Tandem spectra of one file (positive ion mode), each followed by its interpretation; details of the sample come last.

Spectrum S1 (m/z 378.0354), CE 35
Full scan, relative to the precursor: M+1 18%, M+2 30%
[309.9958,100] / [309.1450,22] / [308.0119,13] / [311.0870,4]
Likely inorganic or metal-containing ion. A better scan would help confirm this. Confidence 0.78. Retention 36.8 min.

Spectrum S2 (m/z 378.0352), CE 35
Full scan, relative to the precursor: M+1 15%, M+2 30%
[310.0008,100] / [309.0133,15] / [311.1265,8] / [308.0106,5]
Likely inorganic or metal-containing ion. A better scan would help confirm this. Confidence 0.78. Retention 36.8 min.

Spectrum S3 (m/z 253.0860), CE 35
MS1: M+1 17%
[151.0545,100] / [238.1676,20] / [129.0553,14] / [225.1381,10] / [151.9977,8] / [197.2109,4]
Best ion formula, uncertain: C16H13O3+. Confidence 0.63. Retention 37.0 min.
Possible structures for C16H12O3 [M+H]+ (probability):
- ethyl 9-oxofluorene-4-carboxylate, CCOC(=O)c1cccc2c1-c1ccccc1C2=O (10%)
- something else (90%)

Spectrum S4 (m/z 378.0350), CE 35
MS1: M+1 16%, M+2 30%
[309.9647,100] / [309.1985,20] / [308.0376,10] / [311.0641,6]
Likely inorganic or metal-containing ion. A better scan would help confirm this. Confidence 0.78. Retention 36.8 min.

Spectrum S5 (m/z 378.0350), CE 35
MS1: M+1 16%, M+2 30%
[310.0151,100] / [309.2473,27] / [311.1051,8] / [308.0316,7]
Likely inorganic or metal-containing ion. A better scan would help confirm this. Confidence 0.78. Retention 36.7 min.

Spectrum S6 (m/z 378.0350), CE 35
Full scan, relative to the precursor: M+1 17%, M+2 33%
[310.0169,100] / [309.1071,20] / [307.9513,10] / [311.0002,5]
Likely inorganic or metal-containing ion. A better scan would help confirm this. Confidence 0.78. Retention 36.7 min.

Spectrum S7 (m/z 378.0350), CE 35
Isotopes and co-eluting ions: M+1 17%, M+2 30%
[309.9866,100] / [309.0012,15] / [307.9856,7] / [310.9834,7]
Likely inorganic or metal-containing ion. A better scan would help confirm this. Confidence 0.78. Retention 36.7 min.

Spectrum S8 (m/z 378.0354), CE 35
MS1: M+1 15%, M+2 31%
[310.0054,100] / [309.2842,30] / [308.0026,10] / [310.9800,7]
Likely inorganic or metal-containing ion. A better scan would help confirm this. Confidence 0.78. Retention 37.1 min.

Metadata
Listed for the study as a whole: Jatropha curcas, blank sample
MS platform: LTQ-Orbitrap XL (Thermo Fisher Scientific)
Run details: isolate: KDRI2022_SE15_JC0004; dev stage: stage 4; organism: Jatropha curcas; tissue: fruit
Data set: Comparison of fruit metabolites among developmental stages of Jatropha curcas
